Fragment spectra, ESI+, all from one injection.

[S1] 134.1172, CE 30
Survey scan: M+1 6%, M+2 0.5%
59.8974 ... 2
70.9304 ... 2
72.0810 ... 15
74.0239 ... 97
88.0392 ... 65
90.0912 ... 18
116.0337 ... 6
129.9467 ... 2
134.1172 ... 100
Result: Best ion formula, uncertain: C6H16NO2+. Some main peaks are unassigned, so the spectrum may be mixed. Retention 46 s.

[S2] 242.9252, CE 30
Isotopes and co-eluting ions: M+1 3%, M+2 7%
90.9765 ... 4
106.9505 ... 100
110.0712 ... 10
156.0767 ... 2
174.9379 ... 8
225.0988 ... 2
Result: Probably not a sample metabolite as such: salt cluster ion, C3H3O6Na3K+. Estimated probability 0.97. Retention 44 s.

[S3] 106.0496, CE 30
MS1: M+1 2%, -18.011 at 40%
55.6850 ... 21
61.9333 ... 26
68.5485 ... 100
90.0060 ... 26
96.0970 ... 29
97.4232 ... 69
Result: Best ion formula, uncertain: C3H8NO3+. Some main peaks are unassigned, so the spectrum may be mixed. Retention 47 s.

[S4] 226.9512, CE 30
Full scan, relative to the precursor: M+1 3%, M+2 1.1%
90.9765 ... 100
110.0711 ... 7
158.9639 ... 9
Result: Probably not a sample metabolite as such: salt cluster ion, C3HO4F3Na3+. Estimated probability 0.97. Retention 44 s.

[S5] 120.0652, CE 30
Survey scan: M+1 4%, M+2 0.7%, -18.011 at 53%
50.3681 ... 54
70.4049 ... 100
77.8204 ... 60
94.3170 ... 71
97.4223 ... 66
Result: Best ion formula, uncertain: C4H10NO3+. Possibly formed in the source. Some main peaks are unassigned, so the spectrum may be mixed. Retention 47 s.

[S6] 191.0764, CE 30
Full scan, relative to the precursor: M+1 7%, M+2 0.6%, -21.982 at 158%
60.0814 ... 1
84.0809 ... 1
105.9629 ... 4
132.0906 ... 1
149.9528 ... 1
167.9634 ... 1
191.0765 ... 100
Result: No annotation. Retention 43 s.

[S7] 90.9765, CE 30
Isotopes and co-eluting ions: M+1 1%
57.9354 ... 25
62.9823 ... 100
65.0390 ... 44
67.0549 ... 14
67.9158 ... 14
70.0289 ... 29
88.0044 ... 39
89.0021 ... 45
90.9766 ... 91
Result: Reads as inorganic or metal-containing ion. This scan alone may not settle the call. Estimated probability 0.78. Retention 44 s.

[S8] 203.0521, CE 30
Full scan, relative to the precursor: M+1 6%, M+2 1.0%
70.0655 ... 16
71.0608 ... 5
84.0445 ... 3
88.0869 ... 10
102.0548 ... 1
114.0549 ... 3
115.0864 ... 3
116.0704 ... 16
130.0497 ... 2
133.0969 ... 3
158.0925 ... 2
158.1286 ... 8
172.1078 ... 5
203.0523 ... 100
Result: Low-mass fragments fit 130.0497 C5H8NO3+, 84.0445 C4H6NO+. Often a marker: 84.0445 (glutamate or glutamine fragment); isomers are possible. Retention 47 s.

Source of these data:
Instrument: Thermo Scientific Q Exactive Plus
